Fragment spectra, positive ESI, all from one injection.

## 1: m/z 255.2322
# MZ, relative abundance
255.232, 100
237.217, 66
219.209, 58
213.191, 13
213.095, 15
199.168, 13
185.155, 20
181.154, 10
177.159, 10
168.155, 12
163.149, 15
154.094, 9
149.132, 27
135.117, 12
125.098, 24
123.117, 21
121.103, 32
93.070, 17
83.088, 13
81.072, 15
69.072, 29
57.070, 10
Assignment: Ion formula C16H31O2+; adduct and structure open. It comes off at 2.1 min.

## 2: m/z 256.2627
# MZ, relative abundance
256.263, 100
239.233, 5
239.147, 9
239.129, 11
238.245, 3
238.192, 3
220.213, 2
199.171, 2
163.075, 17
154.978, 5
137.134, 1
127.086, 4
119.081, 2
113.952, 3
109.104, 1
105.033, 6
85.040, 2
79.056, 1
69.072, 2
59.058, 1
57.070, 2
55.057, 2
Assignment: Tentative composition C16H34NO+. This spectrum alone may not be enough to confirm it. It comes off at 2.1 min.

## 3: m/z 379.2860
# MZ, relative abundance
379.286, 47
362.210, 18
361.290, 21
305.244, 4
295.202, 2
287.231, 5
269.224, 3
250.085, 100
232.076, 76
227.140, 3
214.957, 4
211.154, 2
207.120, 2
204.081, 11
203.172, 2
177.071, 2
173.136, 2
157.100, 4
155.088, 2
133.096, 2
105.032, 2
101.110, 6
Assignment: Tentative composition C23H39O4+. This scan alone may not settle the call. Much of the strong signal is not assigned to this ion. It comes off at 2.1 min.

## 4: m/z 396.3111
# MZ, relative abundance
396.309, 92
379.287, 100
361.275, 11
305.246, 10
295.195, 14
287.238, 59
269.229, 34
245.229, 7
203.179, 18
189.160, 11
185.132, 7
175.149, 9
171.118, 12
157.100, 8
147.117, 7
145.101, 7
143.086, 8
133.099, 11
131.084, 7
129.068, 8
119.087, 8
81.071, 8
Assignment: Ion formula C23H42NO4+; adduct and structure open. It comes off at 2.1 min.

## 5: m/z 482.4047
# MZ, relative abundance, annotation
482.404, 100, C25H56NO7+ precursor
465.378, 56, C25H53O7+ (NH3 lost)
465.327, 2, 
465.122, 2, 
441.327, 2, 
441.295, 2, 
439.285, 2, 
421.340, 1, 
421.278, 4, 
359.304, 2, 
341.304, 2, 
299.073, 2, 
283.174, 11, C12H27O7+
283.043, 2, 
265.150, 2, 
240.062, 5, 
223.061, 1, 
197.030, 2, 
195.120, 2, 
177.111, 5, 
133.085, 8, 
89.061, 4, 
Assignment: Likely formula C25H52O7 ([M+NH4]+, ion C25H56NO7+). This scan alone may not settle the call. It comes off at 2.1 min.
Candidates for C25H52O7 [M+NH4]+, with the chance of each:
- CCCCCCCCCCCCCOCCOCCOCCOCCOCCOCCO (0.20)
- CCCCCCCCCCCC(C)OCCOCCOCCOCCOCCOCCO (in silico) (0.09)
- none of these (0.71)

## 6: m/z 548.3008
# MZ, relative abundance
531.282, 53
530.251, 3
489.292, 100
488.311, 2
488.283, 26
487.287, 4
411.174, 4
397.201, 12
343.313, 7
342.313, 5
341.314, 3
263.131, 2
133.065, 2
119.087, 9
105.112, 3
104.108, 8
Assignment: Tentative composition C33H42NO6+. This scan alone may not settle the call. It comes off at 2.2 min.

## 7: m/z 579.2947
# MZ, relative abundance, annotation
579.298, 19, C32H44NaO8+ precursor
441.361, 4, 
438.329, 1, 
365.264, 2, 
301.211, 53, 
301.141, 100, C16H22NaO4+
300.283, 1, 
215.090, 2, 
Assignment: Tentative composition C32H44NaO8+. This scan alone may not settle the call. It comes off at 2.2 min.

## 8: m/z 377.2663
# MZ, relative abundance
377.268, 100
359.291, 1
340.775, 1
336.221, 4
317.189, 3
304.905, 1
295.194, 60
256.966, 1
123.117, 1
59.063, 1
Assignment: Tentative composition C21H38NaO4+. Another ion of the same compound would help confirm this. It comes off at 2.2 min.

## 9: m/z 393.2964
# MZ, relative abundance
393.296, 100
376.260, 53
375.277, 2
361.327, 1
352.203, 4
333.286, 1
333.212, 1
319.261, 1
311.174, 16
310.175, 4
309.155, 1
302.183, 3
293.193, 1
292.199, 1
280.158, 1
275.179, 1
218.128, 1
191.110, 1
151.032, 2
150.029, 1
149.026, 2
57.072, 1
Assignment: Tentative composition C22H42NaO4+. Another ion of the same compound would help confirm this. It comes off at 2.2 min.

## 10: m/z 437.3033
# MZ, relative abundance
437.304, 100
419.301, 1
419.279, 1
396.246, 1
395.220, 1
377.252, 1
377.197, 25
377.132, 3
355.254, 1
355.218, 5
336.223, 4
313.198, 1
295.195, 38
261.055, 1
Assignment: Tentative composition C27H42NaO3+. Another ion of the same compound would help confirm this. It comes off at 2.3 min.

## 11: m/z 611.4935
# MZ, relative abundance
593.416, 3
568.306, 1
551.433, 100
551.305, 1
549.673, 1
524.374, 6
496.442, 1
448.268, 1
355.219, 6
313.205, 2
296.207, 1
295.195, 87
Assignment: Ranked ion formulas (unconfirmed): C42H63N2O+ (score 0.20, explains 75%). It comes off at 2.3 min.

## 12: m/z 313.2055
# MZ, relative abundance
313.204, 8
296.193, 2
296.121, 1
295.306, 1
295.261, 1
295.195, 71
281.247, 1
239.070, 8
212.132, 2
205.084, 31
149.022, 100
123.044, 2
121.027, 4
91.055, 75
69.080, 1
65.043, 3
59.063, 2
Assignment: Losses from the precursor: H2O to 295.195. By mass alone: 91.055 C7H7+. Often a marker: 91.055 (benzyl or tropylium); isomers are possible. It comes off at 2.3 min.

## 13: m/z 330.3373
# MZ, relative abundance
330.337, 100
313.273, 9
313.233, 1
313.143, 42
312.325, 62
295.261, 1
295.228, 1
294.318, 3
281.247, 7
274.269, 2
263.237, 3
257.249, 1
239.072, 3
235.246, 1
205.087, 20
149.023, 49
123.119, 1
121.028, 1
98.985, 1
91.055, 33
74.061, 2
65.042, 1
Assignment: Tentative composition C20H44NO2+. It comes off at 2.3 min.

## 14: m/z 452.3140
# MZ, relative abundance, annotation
452.312, 100, C22H47NO6P+ precursor
435.374, 4, 
435.343, 1, 
435.310, 2, 
434.306, 13, C22H45NO5P+ (H2O lost)
417.323, 3, 
411.257, 1, 
409.266, 2, 
399.320, 2, 
392.223, 2, 
392.167, 2, 
378.276, 1, C19H41NO4P+ (C3H6O2 lost)
370.192, 1, 
363.304, 1, C20H44O3P+ (C2H3NO3 lost)
358.370, 1, 
351.197, 4, 
310.170, 8, 
298.309, 11, C19H40NO+
280.300, 21, C19H38N+
239.149, 4, 
133.086, 1, 
89.061, 1, 
Assignment: Likely formula C22H46NO6P ([M+H]+, ion C22H47NO6P+). It comes off at 2.3 min.

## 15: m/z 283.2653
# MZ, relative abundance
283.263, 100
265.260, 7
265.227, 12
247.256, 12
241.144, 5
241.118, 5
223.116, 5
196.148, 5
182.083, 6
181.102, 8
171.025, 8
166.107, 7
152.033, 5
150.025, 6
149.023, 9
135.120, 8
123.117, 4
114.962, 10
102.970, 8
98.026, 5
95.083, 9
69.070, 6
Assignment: Tentative composition C18H35O2+. This scan alone may not settle the call. It comes off at 2.3 min.

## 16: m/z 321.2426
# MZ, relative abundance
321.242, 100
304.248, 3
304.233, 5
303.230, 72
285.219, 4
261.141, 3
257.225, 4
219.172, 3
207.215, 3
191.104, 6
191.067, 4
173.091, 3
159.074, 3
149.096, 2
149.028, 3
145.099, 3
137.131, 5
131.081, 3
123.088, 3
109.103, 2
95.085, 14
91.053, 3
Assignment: Ion formula C20H33O3+; adduct and structure open. This scan alone may not settle the call. It comes off at 2.3 min.

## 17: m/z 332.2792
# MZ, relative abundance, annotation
315.254, 100, C18H35O4+ (NH3 lost)
315.153, 12, 
315.135, 7, 
297.279, 14, 
297.170, 11, 
283.261, 13, 
283.225, 46, C17H31O3+ (CH7NO lost)
265.243, 6, 
259.190, 5, C14H27O4+ (C4H11N lost)
255.229, 6, 
241.179, 43, 
205.195, 5, C15H25+
185.118, 41, 
157.063, 6, 
150.028, 5, 
149.056, 18, 
139.112, 21, C9H15O+
121.101, 10, C9H13+
111.121, 4, 
93.070, 5, C7H9+
91.053, 6, C7H7+
81.072, 6, 
Assignment: Tentatively Dibutyl sebacate, CCCCOC(=O)CCCCCCCCC(=O)OCCCC (C18H34O4, [M+NH4]+). It comes off at 2.3 min.
Candidates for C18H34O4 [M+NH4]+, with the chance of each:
- Dibutyl sebacate, CCCCOC(=O)CCCCCCCCC(=O)OCCCC (0.68)
- 10-octoxy-10-oxodecanoic acid, CCCCCCCCOC(=O)CCCCCCCCC(=O)O (0.03)
- CC(C)COC(=O)CC(C)CCC(C)CC(=O)OCC(C)C (in silico) (0.03)
- none of these (0.26)

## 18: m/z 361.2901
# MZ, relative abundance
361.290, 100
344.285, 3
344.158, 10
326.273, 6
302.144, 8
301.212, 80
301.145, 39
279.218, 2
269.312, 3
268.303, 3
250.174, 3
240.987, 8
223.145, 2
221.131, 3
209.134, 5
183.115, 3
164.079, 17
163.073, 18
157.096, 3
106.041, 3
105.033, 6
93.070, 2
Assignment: Tentative composition C27H37+. Another ion of the same compound would help confirm this. Much of the strong signal is not assigned to this ion. It comes off at 2.3 min.

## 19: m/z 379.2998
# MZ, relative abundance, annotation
379.297, 83, C27H39O+ precursor
362.210, 4, 
361.288, 100, C27H37+ (H2O lost)
346.276, 3, 
305.224, 4, 
279.212, 4, 
250.086, 13, 
241.155, 5, 
235.147, 6, C18H19+
232.074, 12, 
227.138, 3, 
223.154, 4, 
221.126, 3, 
209.132, 12, C16H17+
207.118, 4, C16H15+
197.132, 5, C15H17+
195.116, 7, C15H15+
175.108, 4, 
157.098, 5, 
142.079, 3, 
101.108, 7, 
95.086, 3, 
Assignment: Tentative composition C27H39O+. It comes off at 2.3 min.
Candidates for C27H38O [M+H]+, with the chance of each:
- CC=C(C)C1=C(CCCCCc2ccccc2)C(=CC=CCC)CC(O)CC1 (0.09)
- C=C=CC=CC(CC)C1=CCC2C3CC=C4CC(O)CCC4(C)C3CCC12C (0.06)
- Cc1ccc(C=C2CC3C4CCC5CCCCC5(C)C4CCC3(C)C2O)cc1 (in silico) (0.04)
- none of these (0.81)

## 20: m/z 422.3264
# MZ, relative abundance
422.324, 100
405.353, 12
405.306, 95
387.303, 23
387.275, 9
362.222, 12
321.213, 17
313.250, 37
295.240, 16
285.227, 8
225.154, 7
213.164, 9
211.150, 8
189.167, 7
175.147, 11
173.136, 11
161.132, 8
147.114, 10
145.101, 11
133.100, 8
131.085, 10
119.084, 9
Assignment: Ion formula C25H44NO4+; adduct and structure open. This scan alone may not settle the call. It comes off at 2.3 min.

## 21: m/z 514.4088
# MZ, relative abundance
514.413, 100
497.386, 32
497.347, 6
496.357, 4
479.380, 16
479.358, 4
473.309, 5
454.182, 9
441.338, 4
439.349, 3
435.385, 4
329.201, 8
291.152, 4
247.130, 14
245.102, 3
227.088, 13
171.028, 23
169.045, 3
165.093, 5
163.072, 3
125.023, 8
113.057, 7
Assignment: Tentative composition C29H56NO6+. This scan alone may not settle the call. It comes off at 2.3 min.

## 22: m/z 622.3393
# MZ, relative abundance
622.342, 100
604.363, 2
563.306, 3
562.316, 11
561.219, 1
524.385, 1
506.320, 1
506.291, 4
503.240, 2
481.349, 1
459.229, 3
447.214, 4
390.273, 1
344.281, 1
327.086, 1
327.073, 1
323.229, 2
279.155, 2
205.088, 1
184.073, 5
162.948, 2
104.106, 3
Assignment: Losses from the precursor: C2H4O2 to 562.316. By mass alone: 104.106 C5H14NO+. Often a marker: 104.106 (choline); isomers are possible. It comes off at 2.4 min.

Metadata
Sample origin: Mus musculus
Material: macrophages
Treatment: BSA (control)
Method: QTOF positive mode
Genotype: wild type
Data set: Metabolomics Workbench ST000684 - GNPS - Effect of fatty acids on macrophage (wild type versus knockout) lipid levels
